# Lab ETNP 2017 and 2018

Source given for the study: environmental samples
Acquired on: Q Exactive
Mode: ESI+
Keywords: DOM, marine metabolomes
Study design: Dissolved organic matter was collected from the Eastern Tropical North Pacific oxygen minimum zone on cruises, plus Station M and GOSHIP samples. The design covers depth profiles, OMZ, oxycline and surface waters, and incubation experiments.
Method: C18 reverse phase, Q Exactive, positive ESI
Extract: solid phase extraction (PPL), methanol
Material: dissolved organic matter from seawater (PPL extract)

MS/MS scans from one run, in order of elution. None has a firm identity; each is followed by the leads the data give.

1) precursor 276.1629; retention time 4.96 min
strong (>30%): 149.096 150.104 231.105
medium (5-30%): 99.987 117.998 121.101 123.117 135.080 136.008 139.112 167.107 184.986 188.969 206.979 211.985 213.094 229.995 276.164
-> Candidate ion formulas, none certain: C13H26NO3S+ (55% of fragment height). If right, neutral C13H25NO3S, [M+H]+. Under C13H26NO3S+: fragment formulas: 231.105 C11H19O3S+, 213.094 C11H17O2S+, 167.107 C10H15O2+, 149.096 C10H13O+, 139.112 C9H15O+, 135.080 C9H11O+, 123.117 C9H15+, 121.101 C9H13+. Neutral losses: C2H7N to 231.105.

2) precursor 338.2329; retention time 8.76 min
strong (>30%): 171.138 [C10H19O2+ (loss of C9H13NO2)]
medium (5-30%): 285.186 [C19H25O2+ (loss of 2 H2O + NH3)] 303.196 [C19H27O3+ (loss of H2O + NH3)] 321.170 321.207 [C19H29O4+ (loss of NH3)]
-> Tentative composition C19H32NO4+.

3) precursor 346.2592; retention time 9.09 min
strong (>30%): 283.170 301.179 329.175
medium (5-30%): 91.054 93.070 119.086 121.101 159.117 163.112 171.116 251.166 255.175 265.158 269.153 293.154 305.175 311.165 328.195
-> Ion formula C18H36NO5+; adduct and structure open. This scan alone may not settle the call. Much of the strong signal is not assigned to this ion.

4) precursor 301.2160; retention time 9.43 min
strong (>30%): 301.217 [precursor]
medium (5-30%): 81.070 [C6H9+] 95.085 [C7H11+] 107.086 [C8H11+ (loss of C12H18O2)] 113.060 [C6H9O2+ (loss of C14H20)] 121.101 [C9H13+ (loss of C11H16O2)] 129.055 135.081 [C9H11O+ (loss of C11H18O)] 157.101 [C12H13+ (loss of C8H16O2)] 159.117 [C12H15+ (loss of C8H14O2)] 171.116 197.132 [C15H17+ (loss of C5H12O2)] 209.131 240.232 255.174 [C18H23O+ (loss of C2H6O)] 283.169
weak (<5%): 123.080 [C8H11O+ (loss of C12H18O)] 145.101 [C11H13+ (loss of C9H16O2)]
-> Ion formula C20H29O2+; adduct and structure open. This scan alone may not settle the call.
Candidates for C20H28O2 [M+H]+, with the chance of each: Etynodiol, C#CC1(O)CCC2C3CCC4=CC(O)CCC4C3CCC21C 32%; not listed 68%

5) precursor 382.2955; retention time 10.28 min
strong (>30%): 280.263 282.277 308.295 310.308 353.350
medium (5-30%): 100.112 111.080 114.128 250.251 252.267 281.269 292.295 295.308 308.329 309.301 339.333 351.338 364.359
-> Ion formula C22H40NO4+; adduct and structure open.

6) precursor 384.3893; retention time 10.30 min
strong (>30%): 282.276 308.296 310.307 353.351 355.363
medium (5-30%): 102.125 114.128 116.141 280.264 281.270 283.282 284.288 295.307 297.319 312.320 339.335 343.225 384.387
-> By mass alone: 114.128 C7H16N+.

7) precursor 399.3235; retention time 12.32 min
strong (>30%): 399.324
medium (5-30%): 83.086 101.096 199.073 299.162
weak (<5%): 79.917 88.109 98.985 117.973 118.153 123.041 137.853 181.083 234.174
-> By mass alone: 101.096 C6H13O+, 83.086 C6H11+.
